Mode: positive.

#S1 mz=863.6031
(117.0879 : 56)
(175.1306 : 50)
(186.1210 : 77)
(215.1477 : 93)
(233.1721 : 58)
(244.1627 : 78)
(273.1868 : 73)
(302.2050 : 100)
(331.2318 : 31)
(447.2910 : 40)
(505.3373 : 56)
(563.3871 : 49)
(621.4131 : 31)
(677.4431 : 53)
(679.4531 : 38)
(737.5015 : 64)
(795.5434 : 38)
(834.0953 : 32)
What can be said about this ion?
Losses from the precursor: C5H8 to 795.5434. Formula: undetermined. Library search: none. Elutes at 6.5 min.

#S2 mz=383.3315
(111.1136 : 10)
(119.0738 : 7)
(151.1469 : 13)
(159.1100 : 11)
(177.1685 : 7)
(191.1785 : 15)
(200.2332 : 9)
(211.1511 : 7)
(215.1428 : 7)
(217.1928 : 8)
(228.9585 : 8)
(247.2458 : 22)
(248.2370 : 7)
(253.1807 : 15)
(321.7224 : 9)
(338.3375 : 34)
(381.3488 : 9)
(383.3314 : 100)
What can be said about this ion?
Best ion formula, uncertain: C27H43O+. This scan alone may not settle the call. Elutes at 6.6 min.

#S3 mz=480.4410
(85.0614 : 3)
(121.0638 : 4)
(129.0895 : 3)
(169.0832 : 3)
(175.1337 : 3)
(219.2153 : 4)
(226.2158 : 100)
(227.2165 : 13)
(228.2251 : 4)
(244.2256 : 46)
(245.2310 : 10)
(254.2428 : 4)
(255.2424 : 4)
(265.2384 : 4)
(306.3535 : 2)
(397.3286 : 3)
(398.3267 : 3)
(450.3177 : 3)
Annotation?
Best ion formula, uncertain: C30H58NO3+. This scan alone may not settle the call. Estimated probability 0.80. Elutes at 6.6 min.
Peaks:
  m/z 121.0638 C8H9O+
  m/z 226.2158 C14H28NO+
  m/z 244.2256 C14H30NO2+

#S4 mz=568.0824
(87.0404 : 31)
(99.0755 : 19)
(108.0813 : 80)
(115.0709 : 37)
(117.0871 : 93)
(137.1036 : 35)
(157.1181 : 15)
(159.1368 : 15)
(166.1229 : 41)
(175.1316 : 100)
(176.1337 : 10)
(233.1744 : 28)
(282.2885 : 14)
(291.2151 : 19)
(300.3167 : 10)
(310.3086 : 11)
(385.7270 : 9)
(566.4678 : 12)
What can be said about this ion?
By mass alone: 108.0813 C7H10N+. Formula: undetermined. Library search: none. Elutes at 6.7 min.

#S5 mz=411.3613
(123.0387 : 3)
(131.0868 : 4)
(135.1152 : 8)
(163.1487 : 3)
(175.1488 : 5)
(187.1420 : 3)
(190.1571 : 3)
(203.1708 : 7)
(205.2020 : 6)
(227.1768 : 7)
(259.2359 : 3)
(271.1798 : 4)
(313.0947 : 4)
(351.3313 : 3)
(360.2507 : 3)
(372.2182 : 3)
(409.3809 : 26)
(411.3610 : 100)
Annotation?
Best ion formula, uncertain: C29H47O+. This scan alone may not settle the call. Elutes at 6.6 min.

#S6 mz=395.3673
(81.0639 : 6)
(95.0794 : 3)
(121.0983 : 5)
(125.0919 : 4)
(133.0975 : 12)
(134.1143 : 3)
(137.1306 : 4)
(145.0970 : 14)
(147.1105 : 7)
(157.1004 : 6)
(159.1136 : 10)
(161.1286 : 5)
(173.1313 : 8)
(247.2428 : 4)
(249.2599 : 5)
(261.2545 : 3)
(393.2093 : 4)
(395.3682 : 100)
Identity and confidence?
Best ion formula, uncertain: C29H47+. This scan alone may not settle the call. Elutes at 6.5 min.

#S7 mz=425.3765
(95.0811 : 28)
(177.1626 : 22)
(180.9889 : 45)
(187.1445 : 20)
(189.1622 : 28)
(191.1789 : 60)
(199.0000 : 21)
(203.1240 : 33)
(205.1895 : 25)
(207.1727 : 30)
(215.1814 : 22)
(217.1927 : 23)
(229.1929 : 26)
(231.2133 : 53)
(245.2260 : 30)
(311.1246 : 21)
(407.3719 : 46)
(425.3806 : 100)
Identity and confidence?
The ion is C30H49O+. Some main peaks are unassigned, so the spectrum may be mixed. Elutes at 6.5 min.

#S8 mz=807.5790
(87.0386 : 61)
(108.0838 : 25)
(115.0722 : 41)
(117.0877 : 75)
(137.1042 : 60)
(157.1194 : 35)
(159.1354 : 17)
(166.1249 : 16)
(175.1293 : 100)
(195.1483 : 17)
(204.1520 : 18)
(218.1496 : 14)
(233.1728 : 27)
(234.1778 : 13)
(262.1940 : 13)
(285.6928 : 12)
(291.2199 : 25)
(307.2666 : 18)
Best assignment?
Best ion formula, uncertain: C46H81NO8P+. The selected precursor is its M+1 isotope peak. Elutes at 6.6 min.

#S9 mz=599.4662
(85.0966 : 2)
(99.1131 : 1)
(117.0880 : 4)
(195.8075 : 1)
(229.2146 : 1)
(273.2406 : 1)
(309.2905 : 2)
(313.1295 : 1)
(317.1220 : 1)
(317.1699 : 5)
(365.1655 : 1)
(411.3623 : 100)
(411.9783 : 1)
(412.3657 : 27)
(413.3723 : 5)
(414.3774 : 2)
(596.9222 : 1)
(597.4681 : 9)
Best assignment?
C38H63O5+; most likely C38H62O5 as [M+H]+. No structure assigned. Estimated probability 0.73. Elutes at 6.6 min.
Peaks:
  m/z 411.3623 C29H47O+
  m/z 413.3723 C29H49O+
Candidates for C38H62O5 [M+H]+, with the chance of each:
  CCC(CCC(C)C1CCC2C3C(=O)C=C4CC(OC(=O)CCCCCCCC(=O)O)CCC4(C)C3CCC12C)C(C)C (in silico): 15%
  something else: 85%

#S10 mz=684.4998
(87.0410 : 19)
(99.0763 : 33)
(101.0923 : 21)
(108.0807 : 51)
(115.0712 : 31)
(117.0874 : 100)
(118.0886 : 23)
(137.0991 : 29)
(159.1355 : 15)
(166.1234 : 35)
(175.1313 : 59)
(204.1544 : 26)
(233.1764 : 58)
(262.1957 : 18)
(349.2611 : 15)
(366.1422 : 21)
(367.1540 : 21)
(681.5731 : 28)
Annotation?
By mass alone: 166.1234 C10H16NO+, 108.0807 C7H10N+. Formula: undetermined. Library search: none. Elutes at 6.8 min.

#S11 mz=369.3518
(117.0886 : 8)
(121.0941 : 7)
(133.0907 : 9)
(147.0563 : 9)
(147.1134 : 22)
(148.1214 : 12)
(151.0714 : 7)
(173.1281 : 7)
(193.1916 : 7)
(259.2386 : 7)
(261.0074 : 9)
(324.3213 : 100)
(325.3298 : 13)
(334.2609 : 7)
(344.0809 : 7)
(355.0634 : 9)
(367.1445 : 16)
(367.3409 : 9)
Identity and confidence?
Best ion formula, uncertain: C27H45+. This scan alone may not settle the call. Elutes at 7.0 min.

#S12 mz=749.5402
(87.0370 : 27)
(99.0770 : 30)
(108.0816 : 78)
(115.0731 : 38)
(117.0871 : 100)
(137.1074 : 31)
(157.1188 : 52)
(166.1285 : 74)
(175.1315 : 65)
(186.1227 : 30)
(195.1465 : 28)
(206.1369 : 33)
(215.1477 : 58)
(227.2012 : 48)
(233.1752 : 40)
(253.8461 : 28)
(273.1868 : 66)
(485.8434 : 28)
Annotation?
By mass alone: 137.1074 C8H13N2+, 108.0816 C7H10N+. Formula: undetermined. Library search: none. Elutes at 6.8 min.

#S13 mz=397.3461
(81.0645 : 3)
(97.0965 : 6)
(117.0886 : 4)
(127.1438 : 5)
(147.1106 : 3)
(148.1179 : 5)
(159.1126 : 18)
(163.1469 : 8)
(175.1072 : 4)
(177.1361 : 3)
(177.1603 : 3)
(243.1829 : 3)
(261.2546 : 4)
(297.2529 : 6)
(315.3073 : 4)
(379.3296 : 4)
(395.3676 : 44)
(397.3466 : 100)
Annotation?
Best ion formula, uncertain: C28H45O+. Elutes at 6.8 min.

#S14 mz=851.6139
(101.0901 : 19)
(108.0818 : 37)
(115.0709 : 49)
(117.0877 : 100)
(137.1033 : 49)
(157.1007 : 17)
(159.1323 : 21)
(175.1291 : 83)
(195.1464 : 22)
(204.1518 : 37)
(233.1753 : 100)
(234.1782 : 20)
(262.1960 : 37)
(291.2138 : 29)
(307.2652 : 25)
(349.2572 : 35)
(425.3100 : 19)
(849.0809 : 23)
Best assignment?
By mass alone: 157.1007 C12H13+, 108.0818 C7H10N+. Formula: undetermined. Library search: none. Elutes at 6.6 min.

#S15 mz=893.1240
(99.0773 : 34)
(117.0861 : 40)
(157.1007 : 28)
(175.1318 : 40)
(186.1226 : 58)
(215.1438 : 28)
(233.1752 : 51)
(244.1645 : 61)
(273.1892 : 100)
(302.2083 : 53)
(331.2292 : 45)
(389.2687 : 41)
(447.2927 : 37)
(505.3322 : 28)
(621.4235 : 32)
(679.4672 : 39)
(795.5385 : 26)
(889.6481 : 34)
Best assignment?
By mass alone: 157.1007 C12H13+. Formula: undetermined. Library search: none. Elutes at 6.8 min.

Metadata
Organism or sample type: Homo sapiens
MS platform: maXis
Run details: material: skin; clinical group: healthy
Title: DrugMetabolism
